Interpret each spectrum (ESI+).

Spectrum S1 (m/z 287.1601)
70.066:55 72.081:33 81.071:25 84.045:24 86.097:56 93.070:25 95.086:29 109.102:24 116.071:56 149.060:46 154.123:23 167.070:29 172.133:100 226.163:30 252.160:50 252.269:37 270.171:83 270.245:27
Ion formula probably C13H23N2O5+. This spectrum alone may not be enough to confirm it. It comes off at 521 s.
Assigned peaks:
- 70.066: C4H8N+
- 72.081: C4H10N+
- 81.071: C6H9+
- 84.045: C4H6NO+
- 86.097: C5H12N+
- 93.070: C7H9+
- 95.086: C7H11+
- 109.102: C8H13+
- 116.071: C5H10NO2+
- 149.060: C9H9O2+
- 154.123: C9H16NO+
- 167.070: C9H11O3+
- 172.133: C9H18NO2+

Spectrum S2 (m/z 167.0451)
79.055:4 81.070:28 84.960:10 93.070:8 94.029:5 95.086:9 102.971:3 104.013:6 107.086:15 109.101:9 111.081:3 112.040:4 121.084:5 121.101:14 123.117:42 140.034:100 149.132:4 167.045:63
Ion formula probably C7H7N2O3+. It comes off at 517 s.
Possible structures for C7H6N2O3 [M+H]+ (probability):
- 6-carbamoylpyridine-2-carboxylic acid, NC(=O)c1cccc(C(=O)O)n1 0.10
- other 0.90
Assigned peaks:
- 79.055: C6H7+ (loss of CN2O3)
- 94.029: C5H4NO+ (loss of C2H3NO2)
- 112.040: C5H6NO2+ (loss of C2HNO)
- 140.034: C6H6NO3+ (loss of HCN)
- 167.045: precursor

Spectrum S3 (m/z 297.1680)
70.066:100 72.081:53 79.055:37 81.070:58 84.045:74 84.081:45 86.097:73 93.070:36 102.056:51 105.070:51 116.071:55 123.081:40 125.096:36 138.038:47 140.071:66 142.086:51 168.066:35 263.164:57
By mass alone: 125.096 C8H13O+, 116.071 C5H10NO2+, 105.070 C8H9+, 102.056 C4H8NO2+, 93.070 C7H9+, 86.097 C5H12N+, 84.081 C5H10N+, 84.045 C4H6NO+, 81.070 C6H9+, 79.055 C6H7+, 72.081 C4H10N+, 70.066 C4H8N+. Often a marker: 86.097 (leucine or isoleucine immonium), 84.081 (lysine or pipecolate immonium), 84.045 (glutamate or glutamine fragment); isomers are possible. No confident formula. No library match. It comes off at 525 s.

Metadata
Species: Streptomyces clavuligerus
MS platform: Q Exactive
Study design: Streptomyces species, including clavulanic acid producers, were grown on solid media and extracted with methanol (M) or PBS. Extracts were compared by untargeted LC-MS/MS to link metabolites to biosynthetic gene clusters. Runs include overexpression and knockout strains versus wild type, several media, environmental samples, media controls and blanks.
Sample: extract: methanol; genotype: nocE overexpression
Study: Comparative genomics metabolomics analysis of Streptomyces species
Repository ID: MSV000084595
